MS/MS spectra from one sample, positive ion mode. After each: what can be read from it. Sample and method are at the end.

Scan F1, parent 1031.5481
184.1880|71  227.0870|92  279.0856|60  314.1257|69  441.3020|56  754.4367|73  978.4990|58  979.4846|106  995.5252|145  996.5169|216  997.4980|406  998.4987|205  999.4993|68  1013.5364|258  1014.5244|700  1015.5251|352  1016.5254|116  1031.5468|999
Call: Neutral losses: H2O to 1013.5364, 2 H2O to 995.5252. No confident formula. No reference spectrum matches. It comes off at 243 s.

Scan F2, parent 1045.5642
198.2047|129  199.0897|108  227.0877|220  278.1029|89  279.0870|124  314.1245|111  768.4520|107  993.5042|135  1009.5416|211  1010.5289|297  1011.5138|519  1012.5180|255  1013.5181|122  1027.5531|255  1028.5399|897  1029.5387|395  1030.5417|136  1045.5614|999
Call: Neutral losses: H2O to 1027.5531, 2 H2O to 1009.5416. No confident formula. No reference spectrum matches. It comes off at 255 s.

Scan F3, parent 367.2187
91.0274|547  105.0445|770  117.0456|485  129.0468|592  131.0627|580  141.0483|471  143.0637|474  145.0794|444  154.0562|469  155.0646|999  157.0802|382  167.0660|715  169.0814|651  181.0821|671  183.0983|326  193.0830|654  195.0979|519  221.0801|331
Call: Fragments with one fitting formula: 105.0445 C6H5N2+. No confident formula. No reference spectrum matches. It comes off at 259 s.

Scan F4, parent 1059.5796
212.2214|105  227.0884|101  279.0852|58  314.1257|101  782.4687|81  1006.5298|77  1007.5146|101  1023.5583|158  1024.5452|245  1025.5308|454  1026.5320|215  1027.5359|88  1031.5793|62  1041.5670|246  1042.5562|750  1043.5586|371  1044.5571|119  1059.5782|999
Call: Neutral losses: H2O to 1041.5670, 2 H2O to 1023.5583. No confident formula. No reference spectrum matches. It comes off at 262 s.

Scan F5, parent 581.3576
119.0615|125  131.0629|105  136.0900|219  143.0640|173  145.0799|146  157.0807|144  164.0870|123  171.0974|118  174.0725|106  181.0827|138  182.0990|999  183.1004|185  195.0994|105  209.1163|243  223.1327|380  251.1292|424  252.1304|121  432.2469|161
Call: No confident formula. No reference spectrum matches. It comes off at 268 s.

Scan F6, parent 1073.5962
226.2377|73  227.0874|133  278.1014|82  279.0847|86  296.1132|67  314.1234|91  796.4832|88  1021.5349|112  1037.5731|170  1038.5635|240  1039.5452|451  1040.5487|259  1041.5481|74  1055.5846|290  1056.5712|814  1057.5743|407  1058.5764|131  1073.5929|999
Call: Neutral losses: H2O to 1055.5846, 2 H2O to 1037.5731. No confident formula. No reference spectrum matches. It comes off at 271 s.

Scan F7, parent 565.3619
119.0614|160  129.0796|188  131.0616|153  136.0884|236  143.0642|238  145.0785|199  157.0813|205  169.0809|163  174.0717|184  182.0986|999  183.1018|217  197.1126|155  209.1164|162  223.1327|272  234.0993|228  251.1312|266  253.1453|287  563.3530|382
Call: No confident formula. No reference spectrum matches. It comes off at 274 s.

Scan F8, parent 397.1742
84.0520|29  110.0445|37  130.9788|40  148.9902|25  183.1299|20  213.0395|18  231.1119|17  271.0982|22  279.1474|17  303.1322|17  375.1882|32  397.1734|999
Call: Ion formula probably C20H26N2NaO5+. A better scan would help confirm this. It comes off at 275 s.

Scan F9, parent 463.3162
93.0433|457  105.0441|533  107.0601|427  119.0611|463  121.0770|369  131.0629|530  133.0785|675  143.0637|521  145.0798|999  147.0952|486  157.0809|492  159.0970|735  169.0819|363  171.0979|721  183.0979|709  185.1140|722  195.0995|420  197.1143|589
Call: Fragments with one fitting formula: 107.0601 C6H7N2+. No confident formula. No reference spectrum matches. It comes off at 280 s.

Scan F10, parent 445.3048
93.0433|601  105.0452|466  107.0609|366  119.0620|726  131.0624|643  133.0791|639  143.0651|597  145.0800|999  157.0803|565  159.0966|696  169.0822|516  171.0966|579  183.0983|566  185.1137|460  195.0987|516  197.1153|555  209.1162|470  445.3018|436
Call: Fragments with one fitting formula: 107.0609 C6H7N2+, 105.0452 C6H5N2+. No confident formula. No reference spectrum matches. It comes off at 280 s.

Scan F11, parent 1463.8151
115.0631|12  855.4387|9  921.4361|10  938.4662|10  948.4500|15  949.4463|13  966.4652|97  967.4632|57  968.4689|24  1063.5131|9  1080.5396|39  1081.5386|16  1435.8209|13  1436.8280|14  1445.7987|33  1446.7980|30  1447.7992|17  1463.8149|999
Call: Ion formula probably C69H112N14NaO19+. It comes off at 282 s.
Assigned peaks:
1435.8209: C68H112N14NaO18+ loss of CO
1445.7987: C69H110N14NaO18+ loss of H2O
1463.8149: precursor

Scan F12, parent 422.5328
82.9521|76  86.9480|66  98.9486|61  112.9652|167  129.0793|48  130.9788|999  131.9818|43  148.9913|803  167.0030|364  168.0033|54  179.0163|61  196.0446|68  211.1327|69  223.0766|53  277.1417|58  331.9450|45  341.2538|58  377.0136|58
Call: Reads as inorganic or metal-containing ion. It comes off at 301 s.

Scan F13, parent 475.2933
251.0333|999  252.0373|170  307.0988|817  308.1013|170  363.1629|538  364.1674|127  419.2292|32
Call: Ion formula probably C26H35N8O+. This ion alone may not settle the call. Much of the strong signal is not assigned to this ion. It comes off at 340 s.

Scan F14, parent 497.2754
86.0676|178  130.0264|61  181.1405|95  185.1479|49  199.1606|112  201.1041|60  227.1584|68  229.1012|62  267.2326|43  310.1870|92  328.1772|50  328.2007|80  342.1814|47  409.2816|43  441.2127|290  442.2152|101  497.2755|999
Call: Ion formula probably C27H37N4O5+. A better scan would help confirm this. It comes off at 349 s.

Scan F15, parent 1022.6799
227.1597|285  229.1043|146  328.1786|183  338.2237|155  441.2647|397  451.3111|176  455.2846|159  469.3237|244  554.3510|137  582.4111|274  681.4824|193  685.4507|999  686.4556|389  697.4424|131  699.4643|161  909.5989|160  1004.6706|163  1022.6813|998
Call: No confident formula. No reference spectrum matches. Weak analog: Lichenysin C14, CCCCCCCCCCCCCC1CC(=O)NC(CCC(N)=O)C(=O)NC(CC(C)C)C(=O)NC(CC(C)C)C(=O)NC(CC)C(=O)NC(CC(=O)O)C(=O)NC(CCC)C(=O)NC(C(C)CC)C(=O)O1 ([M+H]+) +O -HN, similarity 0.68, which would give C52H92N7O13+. It comes off at 364 s.

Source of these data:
Source given for the study: Skin microbe isolates
Mass spectrometer: impact HD
Study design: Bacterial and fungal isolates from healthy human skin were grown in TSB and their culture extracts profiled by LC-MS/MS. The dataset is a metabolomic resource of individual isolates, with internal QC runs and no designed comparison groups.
Medium: TSB
Extract: SPE HLB, 100% MeOH elution
Material: culture extract of skin isolate
Setting: human skin isolate
Dataset: Human Skin Microbiome Isolates
MassIVE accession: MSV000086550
